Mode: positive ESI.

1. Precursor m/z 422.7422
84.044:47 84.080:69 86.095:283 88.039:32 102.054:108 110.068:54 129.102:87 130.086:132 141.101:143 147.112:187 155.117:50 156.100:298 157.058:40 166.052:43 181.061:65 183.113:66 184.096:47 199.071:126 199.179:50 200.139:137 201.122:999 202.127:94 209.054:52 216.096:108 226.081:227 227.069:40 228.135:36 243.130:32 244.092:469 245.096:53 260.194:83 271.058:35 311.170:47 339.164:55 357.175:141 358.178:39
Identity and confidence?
Fragments with one fitting formula: 129.102 C6H13N2O+, 102.054 C4H8NO2+, 86.095 C5H12N+, 84.080 C5H10N+. Possible markers: 86.095 (leucine or isoleucine immonium). RT 198 s.

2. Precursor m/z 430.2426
70.064:55[C4H8N+] 81.069:42[C6H9+] 84.081:79[C5H10N+ tetrahydropyridinium (piperidine type)] 86.095:70[C5H12N+] 99.043:79[C5H7O2+] 102.089:71 110.071:107 115.037:151 116.067:64 120.080:72[C8H10N+] 123.116:128[C9H15+] 124.076:38 130.085:64[C6H12NO2+] 136.075:45[C8H10NO+] 138.090:104[C8H12NO+] 148.110:41[C10H14N+] 159.064:421[C7H11O4+] 160.071:51 172.078:43 176.105:42[C11H14NO+] 182.079:94[C9H12NO3+] 216.122:999[C10H18NO4+] 217.124:159 227.117:45 228.063:49[C13H10NO3+] 242.137:110[C12H20NO4+ (C9H16O4 lost)] 243.142:39 247.114:43[C11H19O6+ (C10H17NO2 lost)] 255.113:145 263.129:45 271.057:139 273.123:823 274.124:134 291.131:55 427.231:57 430.245:115[precursor]
Identity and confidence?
[M+H]+ of C21H35NO8, probably COC(=O)CCC(=O)OCCN1C(C)(C)CC(OC(=O)CCC(=O)OC)CC1(C)C. A better scan would help confirm this. (p = 0.73). RT 203 s.
Candidates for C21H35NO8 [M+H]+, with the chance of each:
- 0.73 COC(=O)CCC(=O)OCCN1C(C)(C)CC(OC(=O)CCC(=O)OC)CC1(C)C
- 0.27 something else

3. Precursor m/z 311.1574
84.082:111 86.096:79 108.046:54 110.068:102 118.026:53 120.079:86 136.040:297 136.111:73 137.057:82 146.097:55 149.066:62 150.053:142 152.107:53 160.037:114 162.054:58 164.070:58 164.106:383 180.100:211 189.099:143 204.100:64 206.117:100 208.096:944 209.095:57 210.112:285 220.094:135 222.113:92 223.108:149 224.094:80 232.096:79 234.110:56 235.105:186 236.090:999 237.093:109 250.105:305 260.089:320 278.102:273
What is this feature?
Fragments with one fitting formula: 152.107 C9H14NO+, 136.111 C9H14N+, 86.096 C5H12N+. RT 155 s.

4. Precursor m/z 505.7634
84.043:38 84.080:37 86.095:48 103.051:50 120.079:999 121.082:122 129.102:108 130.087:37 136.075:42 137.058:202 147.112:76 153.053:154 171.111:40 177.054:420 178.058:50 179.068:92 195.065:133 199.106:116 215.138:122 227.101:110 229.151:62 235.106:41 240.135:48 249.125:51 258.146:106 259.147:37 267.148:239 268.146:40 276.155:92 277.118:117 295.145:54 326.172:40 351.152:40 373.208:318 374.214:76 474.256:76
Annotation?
Fragments with one fitting formula: 129.102 C6H13N2O+, 120.079 C8H10N+. Possible markers: 120.079 (phenylalanine immonium). RT 201 s.

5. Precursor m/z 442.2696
72.080:48[C4H10N+] 107.048:126[C7H7O+] 149.058:55[C9H9O2+] 205.133:193[C12H17N2O+] 206.117:999[C12H16NO2+] 207.120:152 220.133:69[C13H18NO2+] 223.143:38 276.206:86[C16H26N3O+ (C9H10O3 lost)] 277.191:136 278.194:24 294.217:80 425.243:66 426.244:21 442.270:238[precursor]
Best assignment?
C25H36N3O4+; most likely C25H35N3O4 as [M+H]+. No structure assigned. Likely class: Phenols. (p = 0.88). RT 185 s.
Candidates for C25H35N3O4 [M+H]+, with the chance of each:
- 0.11 NCCCCN(CCCNC(=O)CCc1ccc(O)cc1)C(=O)CCc1ccc(O)cc1 (in silico)
- 0.05 O=C(CCc1ccc(O)cc1)NCCCCNCCCNC(=O)CCc1ccc(O)cc1 (in silico)
- 0.84 something else

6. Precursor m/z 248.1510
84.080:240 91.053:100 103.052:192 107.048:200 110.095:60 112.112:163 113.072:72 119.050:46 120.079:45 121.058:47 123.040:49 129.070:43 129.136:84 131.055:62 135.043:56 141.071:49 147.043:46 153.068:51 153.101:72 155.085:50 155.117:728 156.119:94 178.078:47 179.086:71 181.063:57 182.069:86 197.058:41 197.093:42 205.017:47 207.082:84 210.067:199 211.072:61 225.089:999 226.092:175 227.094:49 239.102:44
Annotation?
Fragments with one fitting formula: 112.112 C7H14N+, 110.095 C7H12N+, 84.080 C5H10N+. Possible markers: 84.080 (lysine or pipecolate immonium). RT 169 s.

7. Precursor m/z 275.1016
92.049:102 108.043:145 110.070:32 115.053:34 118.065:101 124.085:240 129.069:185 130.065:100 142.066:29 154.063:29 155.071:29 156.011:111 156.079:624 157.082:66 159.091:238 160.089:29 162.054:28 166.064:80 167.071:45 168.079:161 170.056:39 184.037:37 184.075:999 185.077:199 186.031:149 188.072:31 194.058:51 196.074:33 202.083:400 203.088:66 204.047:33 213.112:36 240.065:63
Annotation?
Fragments with one fitting formula: 156.079 C11H10N+, 130.065 C9H8N+, 129.069 C10H9+, 124.085 C6H10N3+, 118.065 C8H8N+, 92.049 C6H6N+. RT 156 s.

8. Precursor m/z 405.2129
70.066:104 84.078:109 86.097:88 110.068:162 115.049:685[C4H7N2O2+] 120.080:585[C8H10N+] 123.079:71[C8H11O+] 130.063:123[C9H8N+] 130.086:90[C6H12NO2+] 132.079:509[C9H10N+] 143.115:88 144.079:156[C10H10N+] 158.084:261 159.091:708[C10H11N2+] 160.093:215 169.075:118[C11H9N2+] 170.060:210 173.097:93 174.061:62 179.033:75 183.094:207 186.090:64[C12H12NO+] 187.086:585 191.117:206[C11H15N2O+] 201.103:154 228.110:69[C13H14N3O+ (C7H15NO4 lost)] 229.100:69[C18H13+ (C2H16N4O5 lost)] 241.083:65[C15H13O3+ (C5H16N4O2 lost)] 246.124:999[C18H16N+ (C2H13N3O5 lost)] 247.124:178 274.118:118 301.151:64[C17H21N2O3+ (C3H8N2O2 lost)] 302.155:83 318.182:99 359.176:68 403.202:95
Annotation?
Tentatively CCC(C)C(NC(=O)C(Cc1c[nH]c2ccccc12)NC(=O)C(N)CO)C(=O)O or a related isomer (C20H28N4O5, [M+H]+). Likely class: Carboxylic acids and derivatives. (p = 0.51). RT 200 s.
Candidates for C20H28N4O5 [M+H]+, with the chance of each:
- 0.17 CCC(C)C(NC(=O)C(Cc1c[nH]c2ccccc12)NC(=O)C(N)CO)C(=O)O
- 0.10 CC(C)CC(NC(=O)C(Cc1c[nH]c2ccccc12)NC(=O)C(N)CO)C(=O)O
- 0.73 something else

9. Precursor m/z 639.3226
116.070:317[C5H10NO2+] 120.078:359 187.140:162 197.128:126 199.181:130 200.091:146[C9H14NO4+] 206.117:140[C12H16NO2+] 218.100:173[C9H16NO5+] 221.129:131[C17H17+] 236.113:247[C12H16N2O3+•] 249.123:141[C13H17N2O3+] 251.139:191 263.138:999[C14H19N2O3+] 264.137:129[C18H18NO+] 265.151:325[C14H21N2O3+] 266.155:131 279.133:217[C17H17N3O+•] 293.152:341[C20H21O2+] 295.165:599[C15H23N2O4+] 297.145:144 311.135:115[C18H19N2O3+] 312.142:118[C15H22NO6+] 313.175:486[C15H25N2O5+] 323.159:667[C16H23N2O5+] 331.183:344[C15H27N2O6+] 332.184:143 341.166:221 359.180:217 377.196:157 426.199:131[C25H30O6+•] 440.216:234[C26H32O6+•] 452.215:461[C27H32O6+•] 454.231:125[C27H34O6+•] 470.230:217[C18H36N3O11+ (C12H11N lost)] 506.248:144 585.293:218[C28H45N2O11+ (C2H2N2 lost)]
What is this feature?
Best ion formula, uncertain: C30H47N4O11+. (p = 0.64). RT 200 s.
Candidates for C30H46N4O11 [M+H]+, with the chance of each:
- 0.14 CC(C)CC(NC(=O)C(NCC(=O)C(O)C(O)C(O)CO)C(C)O)C(=O)NC(Cc1ccccc1)C(=O)N1CCCC1C(=O)O (in silico)
- 0.86 something else

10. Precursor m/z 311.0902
107.049:171[C7H7O+] 110.069:23 119.048:28 145.063:92[C10H9O+ (C8H6O4 lost)] 147.044:31 155.062:22 190.076:25 191.083:50[C15H11+ (C3H4O5 lost)] 194.071:28 199.039:23 201.068:34 202.075:21 209.097:40 218.072:31 219.079:161[C16H11O+ (C2H4O4 lost)] 220.084:38 221.094:60[C16H13O+ (C2H2O4 lost)] 229.076:40 231.079:45[C17H11O+ (CH4O4 lost)] 235.073:30 237.090:126[C16H13O2+ (C2H2O3 lost)] 247.074:999[C17H11O2+ (CH2O2 + H2O lost)] 248.078:188 249.089:51[C17H13O2+ (CH2O3 lost)] 265.084:206[C17H13O3+ (CH2O2 lost)] 266.088:22 275.067:43[C18H11O3+ (2 H2O lost)] 293.078:37 311.090:26[precursor]
What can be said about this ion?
C18H15O5+; most likely C18H14O5 as [M+H]+. No structure assigned. (p = 0.87). RT 206 s.

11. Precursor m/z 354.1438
110.073:68 120.080:62[C8H10N+] 121.064:181[C8H9O+] 122.061:117 130.064:753[C9H8N+] 134.058:319[C8H8NO+] 136.074:143[C8H10NO+] 146.059:71[C9H8NO+] 149.068:57 150.053:957[C8H8NO2+] 151.057:83 152.070:999[C8H10NO2+] 153.073:79 157.075:79[C10H9N2+ (C9H11NO4 lost)] 159.091:169[C10H11N2+ (C9H9NO4 lost)] 161.069:87[C9H9N2O+ (C10H11NO3 lost)] 163.086:521[C9H11N2O+ (C10H9NO3 lost)] 164.070:116[C9H10NO2+ (C10H10N2O2 lost)] 164.087:95 181.097:141 189.049:71 205.017:91 207.074:226[C10H11N2O3+ (C9H9NO lost)] 223.028:62 225.085:440[C10H13N2O4+ (C9H7N lost)] 241.037:58 249.101:405[C16H13N2O+ (C3H7NO3 lost)] 263.117:169 267.112:181[C16H15N2O2+ (C3H5NO2 lost)] 275.118:302 279.114:180 280.117:107[C17H16N2O2+•] 281.125:252[C17H17N2O2+ (C2H3NO2 lost)] 282.131:100 292.143:157[C18H18N3O+ (CH2O3 lost)] 293.128:176
Best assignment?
C19H20N3O4+; most likely C19H19N3O4 as [M+H]+. No structure assigned. (p = 0.86). RT 165 s.
Candidates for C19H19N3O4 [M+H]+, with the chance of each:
- 0.46 Cc1ncc(CO)c(C2NC(C(=O)O)Cc3c2[nH]c2ccccc32)c1O
- 0.09 Cc1ncc(CO)c(C=NC(Cc2c[nH]c3ccccc23)C(=O)O)c1O
- 0.03 O=C(O)C1=CC(=CC=NC(Cc2c[nH]c3ccccc23)C(=O)O)CCN1
- 0.42 something else

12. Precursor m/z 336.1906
84.044:33 84.079:115[C5H10N+] 86.095:62[C5H12N+] 91.054:54[C7H7+] 95.088:37 102.035:36 105.069:78[C8H9+] 110.070:66[C5H8N3+] 120.079:999[C8H10N+] 121.081:72 124.080:37 130.088:34 132.081:45 132.100:39 136.061:75 146.071:34 149.061:70 150.061:99 157.101:37 162.055:36 164.144:38 174.053:33 177.101:309[C10H13N2O+ (C7H13NO3 lost)] 192.096:50[C6H14N3O4+ (C11H12 lost)] 205.098:42[C16H13+ (CH13N3O4 lost)] 205.131:37 210.111:56[C11H16NO3+ (C6H10N2O lost)] 229.151:42[C11H21N2O3+ (C6H5NO lost)] 234.175:35 244.150:38 263.126:36 279.169:34 280.104:37 319.118:34
Annotation?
Tentatively Gly-Leu-Phe, CC(C)CC(NC(=O)CN)C(=O)NC(Cc1ccccc1)C(=O)O or a related isomer (C17H25N3O4, [M+H]+). A better scan would help confirm this. (p = 0.51). RT 195 s.
Candidates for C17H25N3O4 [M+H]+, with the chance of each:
- 0.16 Gly-Leu-Phe, CC(C)CC(NC(=O)CN)C(=O)NC(Cc1ccccc1)C(=O)O
- 0.05 Leu-Gly-Phe, CC(C)CC(N)C(=O)NCC(=O)NC(Cc1ccccc1)C(=O)O
- 0.04 Gly-Ile-Phe, CCC(C)C(NC(=O)CN)C(=O)NC(Cc1ccccc1)C(=O)O
- 0.03 Gly-Phe-Leu, CC(C)CC(NC(=O)C(Cc1ccccc1)NC(=O)CN)C(=O)O
- 0.72 something else

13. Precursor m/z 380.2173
69.069:38 74.060:72[C3H8NO+] 84.079:35 86.094:191 91.052:41 101.070:79[C4H9N2O+] 110.069:40 120.080:102[C8H10N+] 122.070:37 124.073:37 125.069:35 128.071:40 130.050:35 137.044:43[C4H9O5+] 142.122:226[C8H16NO+] 143.118:76 146.059:39 156.073:51 158.093:38 162.052:73 167.091:35 169.130:33 174.058:62 187.143:999[C9H19N2O2+ (C10H11NO3 lost)] 188.148:85 202.048:33 207.115:54[C16H15+ (C3H15N3O5 lost)] 215.146:35 221.101:37 221.128:47[C12H17N2O2+ (C7H13NO3 lost)] 277.052:35 299.173:36 317.115:62 344.201:37 361.183:35 378.243:34
What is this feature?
Tentatively Thr-Ile-Phe, CCC(C)C(NC(=O)C(N)C(C)O)C(=O)NC(Cc1ccccc1)C(=O)O or a related isomer (C19H29N3O5, [M+H]+). Likely class: Polypeptides. (p = 0.52). RT 187 s.
Candidates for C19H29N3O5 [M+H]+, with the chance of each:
- 0.07 Thr-Ile-Phe, CCC(C)C(NC(=O)C(N)C(C)O)C(=O)NC(Cc1ccccc1)C(=O)O
- 0.05 Ile-Thr-Phe, CCC(C)C(N)C(=O)NC(C(=O)NC(Cc1ccccc1)C(=O)O)C(C)O
- 0.04 Leu-Thr-Phe, CC(C)CC(N)C(=O)NC(C(=O)NC(Cc1ccccc1)C(=O)O)C(C)O
- 0.04 Thr-Leu-Phe, CC(C)CC(NC(=O)C(N)C(C)O)C(=O)NC(Cc1ccccc1)C(=O)O
- 0.80 something else

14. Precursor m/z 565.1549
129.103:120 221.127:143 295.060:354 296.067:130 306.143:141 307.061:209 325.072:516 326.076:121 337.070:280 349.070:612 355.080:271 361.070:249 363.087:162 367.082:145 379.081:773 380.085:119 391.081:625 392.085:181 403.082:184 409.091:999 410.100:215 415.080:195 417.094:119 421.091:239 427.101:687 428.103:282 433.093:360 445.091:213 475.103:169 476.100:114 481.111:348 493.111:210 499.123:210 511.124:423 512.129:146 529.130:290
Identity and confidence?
Losses from the precursor: 2 H2O to 529.130. Tentative formulas, best first: C27H25N4O10+, score 0.13. RT 183 s.

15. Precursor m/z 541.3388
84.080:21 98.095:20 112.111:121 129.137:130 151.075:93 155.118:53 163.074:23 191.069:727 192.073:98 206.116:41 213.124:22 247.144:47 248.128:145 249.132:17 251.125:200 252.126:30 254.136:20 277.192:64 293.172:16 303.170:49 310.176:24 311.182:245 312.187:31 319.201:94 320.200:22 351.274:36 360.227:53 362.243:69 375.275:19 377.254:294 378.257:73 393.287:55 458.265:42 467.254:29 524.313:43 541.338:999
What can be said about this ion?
Fragments with one fitting formula: 155.118 C8H15N2O+, 129.137 C7H17N2+, 112.111 C7H14N+. Tentative formulas, best first: C27H49N4O5S+, score 0.18; C30H45N4O5+, score 0.08. RT 172 s.

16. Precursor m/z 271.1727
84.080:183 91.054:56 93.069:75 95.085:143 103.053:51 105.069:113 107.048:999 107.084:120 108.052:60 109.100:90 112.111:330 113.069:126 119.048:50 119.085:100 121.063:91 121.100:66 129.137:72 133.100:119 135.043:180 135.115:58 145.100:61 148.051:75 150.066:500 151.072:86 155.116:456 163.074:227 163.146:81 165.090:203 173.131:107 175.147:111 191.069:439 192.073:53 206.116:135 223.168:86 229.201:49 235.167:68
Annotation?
Fragments with one fitting formula: 129.137 C7H17N2+, 121.100 C9H13+, 112.111 C7H14N+, 109.100 C8H13+, 107.084 C8H11+, 95.085 C7H11+, 93.069 C7H9+, 84.080 C5H10N+. Possible markers: 84.080 (lysine or pipecolate immonium). RT 172 s.

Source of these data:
Organism: Mus musculus
Acquired on: maXis
Health: healthy
Time: day 10
Material: feces
Treatment: Salmonella infection
Method: C18 reverse phase, positive ESI, Bruker maXis Impact
Sex: female
Extract: 50% methanol
Data set: SEED - Mouse Fecal Samples
Tags: mouse, fecal, CMI, SEED
Accession: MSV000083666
